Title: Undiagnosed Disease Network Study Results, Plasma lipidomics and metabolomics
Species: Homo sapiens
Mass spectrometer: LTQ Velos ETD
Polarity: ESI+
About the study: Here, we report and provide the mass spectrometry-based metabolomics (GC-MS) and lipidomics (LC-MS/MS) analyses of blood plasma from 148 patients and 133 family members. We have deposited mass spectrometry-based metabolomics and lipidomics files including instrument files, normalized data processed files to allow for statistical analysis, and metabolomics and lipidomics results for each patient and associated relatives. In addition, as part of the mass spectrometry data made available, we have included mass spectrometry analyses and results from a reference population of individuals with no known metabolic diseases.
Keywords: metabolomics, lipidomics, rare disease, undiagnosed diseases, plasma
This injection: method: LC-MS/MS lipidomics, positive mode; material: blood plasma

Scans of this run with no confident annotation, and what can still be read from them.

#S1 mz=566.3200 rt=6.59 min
104.1068 / 4;
146.9818 / 54 "C2H5NaO4P+";
203.1794 / 1;
361.2735 / 16 "C23H37O3+";
383.2554 / 26;
507.2477 / 100 "C25H41NaO7P+ (C3H9N lost)";
566.3214 / 21 "C28H50NNaO7P+ (precursor)"
Probably LPC 20:4, C28H50NO7P, as [M+Na]+.

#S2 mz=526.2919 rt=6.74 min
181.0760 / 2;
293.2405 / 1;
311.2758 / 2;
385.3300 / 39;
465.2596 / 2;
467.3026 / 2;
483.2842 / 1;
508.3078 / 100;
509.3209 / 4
Tentative composition C30H36N7O2+. This scan alone may not settle the call. Some main peaks are unassigned, so the spectrum may be mixed.

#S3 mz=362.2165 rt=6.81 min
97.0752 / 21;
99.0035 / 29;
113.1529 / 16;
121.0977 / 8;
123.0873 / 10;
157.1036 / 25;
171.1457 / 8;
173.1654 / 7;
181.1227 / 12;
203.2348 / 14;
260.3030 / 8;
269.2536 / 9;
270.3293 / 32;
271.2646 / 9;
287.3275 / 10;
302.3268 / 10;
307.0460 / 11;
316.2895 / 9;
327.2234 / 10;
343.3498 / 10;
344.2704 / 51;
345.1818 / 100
Tentative composition C17H32NO7+. This scan alone may not settle the call. Some main peaks are unassigned, so the spectrum may be mixed.
